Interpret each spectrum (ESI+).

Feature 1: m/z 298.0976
mz:53.9270 int:22
mz:57.0704 int:24
mz:59.9100 int:27
mz:60.0377 int:26
mz:61.0111 int:72 = C2H5S+
mz:62.9708 int:22
mz:69.1029 int:23
mz:70.0656 int:80 = C4H8N+
mz:72.9034 int:27
mz:83.0858 int:33
mz:84.0810 int:81 = C5H10N+
mz:87.0442 int:167 = C4H7O2+
mz:89.0598 int:104
mz:110.0717 int:47 = C5H8N3+
mz:116.0709 int:43 = C5H10NO2+
mz:128.8593 int:28
mz:136.0623 int:999 = C5H6N5+
mz:137.0657 int:32
mz:138.8438 int:28
mz:181.1433 int:34
mz:191.0710 int:29
mz:192.1134 int:46 = C10H14N3O+
mz:249.9084 int:30
mz:298.0971 int:93 = C11H16N5O3S+ precursor
Result: Likely 5'-methylthioadenosine, CSCC1OC(n2cnc3c(N)ncnc32)C(O)C1O or a close isomer (C11H15N5O3S, [M+H]+). Elutes at 1.0 min.
Chance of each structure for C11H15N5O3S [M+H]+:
- 43% 5'-methylthioadenosine, CSCC1OC(n2cnc3c(N)ncnc32)C(O)C1O
- 57% not listed

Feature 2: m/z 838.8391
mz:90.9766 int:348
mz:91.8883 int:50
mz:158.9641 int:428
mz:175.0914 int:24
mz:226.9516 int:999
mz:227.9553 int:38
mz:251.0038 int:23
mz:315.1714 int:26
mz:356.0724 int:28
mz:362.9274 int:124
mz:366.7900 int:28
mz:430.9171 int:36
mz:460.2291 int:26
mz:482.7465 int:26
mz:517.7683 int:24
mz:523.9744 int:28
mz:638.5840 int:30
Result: Probably not a sample metabolite as such: salt cluster ion, C12H12O24Na13+. This scan alone may not settle the call. Elutes at 8.2 min.

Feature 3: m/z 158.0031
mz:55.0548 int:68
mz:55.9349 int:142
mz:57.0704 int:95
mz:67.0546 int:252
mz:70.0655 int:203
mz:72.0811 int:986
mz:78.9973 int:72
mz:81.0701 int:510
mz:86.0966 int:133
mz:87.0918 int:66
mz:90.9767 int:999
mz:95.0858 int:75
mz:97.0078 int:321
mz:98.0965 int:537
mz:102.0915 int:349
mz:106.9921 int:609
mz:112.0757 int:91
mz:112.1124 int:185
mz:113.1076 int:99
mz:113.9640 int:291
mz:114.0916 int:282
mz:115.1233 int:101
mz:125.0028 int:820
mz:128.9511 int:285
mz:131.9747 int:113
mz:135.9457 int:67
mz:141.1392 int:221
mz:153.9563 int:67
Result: Not annotated. Elutes at 4.6 min.

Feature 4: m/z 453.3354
mz:104.8835 int:65
mz:128.0823 int:64
mz:141.1590 int:67
mz:166.1931 int:70
mz:187.0370 int:999 = C9H8NaO3+
mz:188.0406 int:103
mz:295.3171 int:73
mz:352.7876 int:81
mz:453.3338 int:260 = C28H46NaO3+ precursor
Result: Tentative composition C28H46NaO3+. This ion alone may not settle the call. Elutes at 7.7 min.

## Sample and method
Organism or sample type: Mus musculus
Instrument: Q Exactive
Material: feces
Treatment: mono-colonized with Bacteroides vulgatus
Title: Mono-Colonized GF Reporter Mice
Repository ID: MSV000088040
